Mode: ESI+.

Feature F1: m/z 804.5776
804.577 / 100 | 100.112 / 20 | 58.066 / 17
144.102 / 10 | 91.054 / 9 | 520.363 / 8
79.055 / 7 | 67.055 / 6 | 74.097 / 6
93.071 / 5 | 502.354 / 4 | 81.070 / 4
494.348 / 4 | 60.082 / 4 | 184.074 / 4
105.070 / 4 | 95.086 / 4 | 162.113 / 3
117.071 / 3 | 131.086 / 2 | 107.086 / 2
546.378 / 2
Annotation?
Low-mass fragments fit 144.102 C7H14NO2+, 100.112 C6H14N+, 91.054 C7H7+. Often a marker: 91.054 (benzyl or tropylium); isomers are possible. No confident formula. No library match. Retention time: 10.6 min.

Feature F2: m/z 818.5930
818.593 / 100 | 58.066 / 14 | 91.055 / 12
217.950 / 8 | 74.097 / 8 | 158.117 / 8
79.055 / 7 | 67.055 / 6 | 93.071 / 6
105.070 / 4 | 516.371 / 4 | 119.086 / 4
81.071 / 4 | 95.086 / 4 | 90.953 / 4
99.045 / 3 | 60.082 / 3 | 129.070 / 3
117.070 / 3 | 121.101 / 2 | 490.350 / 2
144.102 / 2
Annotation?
Low-mass fragments fit 91.055 C7H7+, 79.055 C6H7+, 74.097 C4H12N+. Often a marker: 91.055 (benzyl or tropylium); isomers are possible. No confident formula. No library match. Retention time: 10.7 min.

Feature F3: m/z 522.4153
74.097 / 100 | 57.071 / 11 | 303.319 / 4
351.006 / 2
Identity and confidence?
Low-mass fragments fit 74.097 C4H12N+. Tentative formulas, best first: C31H56NO5+ 0.59. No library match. Retention time: 11.0 min.

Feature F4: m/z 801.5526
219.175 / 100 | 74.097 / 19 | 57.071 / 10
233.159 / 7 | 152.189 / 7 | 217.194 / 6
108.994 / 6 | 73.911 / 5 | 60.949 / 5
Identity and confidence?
Tentatively Irganox 3114, CC(C)(C)c1cc(Cn2c(=O)n(Cc3cc(C(C)(C)C)c(O)c(C(C)(C)C)c3)c(=O)n(Cc3cc(C(C)(C)C)c(O)c(C(C)(C)C)c3)c2=O)cc(C(C)(C)C)c1O (C48H69N3O6, [M+NH4]+). Retention time: 11.5 min.
Chance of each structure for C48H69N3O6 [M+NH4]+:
  Irganox 3114, CC(C)(C)c1cc(Cn2c(=O)n(Cc3cc(C(C)(C)C)c(O)c(C(C)(C)C)c3)c(=O)n(Cc3cc(C(C)(C)C)c(O)c(C(C)(C)C)c3)c2=O)cc(C(C)(C)C)c1O, p=0.65
  something else, p=0.35

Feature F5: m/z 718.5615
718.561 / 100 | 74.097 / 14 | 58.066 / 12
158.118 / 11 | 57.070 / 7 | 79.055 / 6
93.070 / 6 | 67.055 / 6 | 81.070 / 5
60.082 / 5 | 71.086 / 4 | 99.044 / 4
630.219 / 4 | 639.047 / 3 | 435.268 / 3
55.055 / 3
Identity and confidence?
Low-mass fragments fit 158.118 C8H16NO2+, 74.097 C4H12N+, 58.066 C3H8N+. Tentative formulas, best first: C43H76NO7+ 0.83. If right, neutral C43H75NO7, [M+H]+. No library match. Retention time: 11.9 min.

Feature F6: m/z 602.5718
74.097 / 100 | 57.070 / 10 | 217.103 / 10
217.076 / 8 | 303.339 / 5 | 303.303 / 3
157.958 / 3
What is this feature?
Low-mass fragments fit 74.097 C4H12N+, 57.070 C4H9+. Tentative formulas, best first: C36H76NO5+ 0.64. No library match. Retention time: 11.9 min.

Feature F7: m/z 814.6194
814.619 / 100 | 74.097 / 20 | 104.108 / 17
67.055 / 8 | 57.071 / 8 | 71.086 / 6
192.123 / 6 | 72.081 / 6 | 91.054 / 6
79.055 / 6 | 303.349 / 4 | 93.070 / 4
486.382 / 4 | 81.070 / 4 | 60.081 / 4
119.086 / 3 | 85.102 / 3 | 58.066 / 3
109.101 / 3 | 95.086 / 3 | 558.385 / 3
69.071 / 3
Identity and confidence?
Low-mass fragments fit 104.108 C5H14NO+, 74.097 C4H12N+, 67.055 C5H7+. Often a marker: 104.108 (choline); isomers are possible. No confident formula. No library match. Retention time: 12.0 min.

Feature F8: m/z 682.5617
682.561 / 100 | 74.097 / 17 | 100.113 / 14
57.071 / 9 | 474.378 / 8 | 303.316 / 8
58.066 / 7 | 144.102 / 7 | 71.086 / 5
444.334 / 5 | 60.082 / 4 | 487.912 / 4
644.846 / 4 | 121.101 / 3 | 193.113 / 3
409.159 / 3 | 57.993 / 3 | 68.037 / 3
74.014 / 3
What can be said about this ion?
Low-mass fragments fit 100.113 C6H14N+, 74.097 C4H12N+, 71.086 C5H11+. No confident formula. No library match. Retention time: 12.0 min.

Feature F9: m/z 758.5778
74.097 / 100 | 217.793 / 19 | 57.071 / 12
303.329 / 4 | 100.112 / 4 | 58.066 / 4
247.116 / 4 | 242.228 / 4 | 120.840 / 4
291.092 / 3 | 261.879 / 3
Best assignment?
Low-mass fragments fit 74.097 C4H12N+, 57.071 C4H9+. No confident formula. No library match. Retention time: 12.1 min.

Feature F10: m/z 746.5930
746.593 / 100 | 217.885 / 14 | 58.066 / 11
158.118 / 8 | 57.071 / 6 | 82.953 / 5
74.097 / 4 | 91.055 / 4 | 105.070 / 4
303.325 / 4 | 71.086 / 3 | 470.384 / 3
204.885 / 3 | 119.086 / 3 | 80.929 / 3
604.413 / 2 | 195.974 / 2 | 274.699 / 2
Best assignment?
Low-mass fragments fit 158.118 C8H16NO2+, 74.097 C4H12N+, 58.066 C3H8N+. No confident formula. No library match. Retention time: 12.2 min.

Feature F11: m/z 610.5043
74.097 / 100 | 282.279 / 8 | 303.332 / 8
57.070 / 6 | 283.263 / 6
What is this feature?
Ion formula probably C36H68NO6+. Retention time: 12.5 min.

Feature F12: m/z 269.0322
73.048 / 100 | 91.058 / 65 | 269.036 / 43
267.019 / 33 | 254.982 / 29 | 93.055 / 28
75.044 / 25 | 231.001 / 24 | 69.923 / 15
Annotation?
Low-mass fragments fit 93.055 C3H9O3+, 75.044 C3H7O2+. No confident formula. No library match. Retention time: 14.5 min.

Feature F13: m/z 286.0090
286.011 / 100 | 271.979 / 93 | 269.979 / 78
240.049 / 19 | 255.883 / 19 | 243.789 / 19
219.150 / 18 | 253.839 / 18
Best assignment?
Likely inorganic or metal-containing ion. Retention time: 15.6 min.

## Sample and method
Source given for the study: environmental samples
Acquired on: Q Exactive HF
Preparation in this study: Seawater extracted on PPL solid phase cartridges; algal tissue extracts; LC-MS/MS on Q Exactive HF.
Sample metadata: extract: PPL solid phase extraction; water position: Mid_water; setting: kelp forest site 1; material: seawater dissolved organic matter
Data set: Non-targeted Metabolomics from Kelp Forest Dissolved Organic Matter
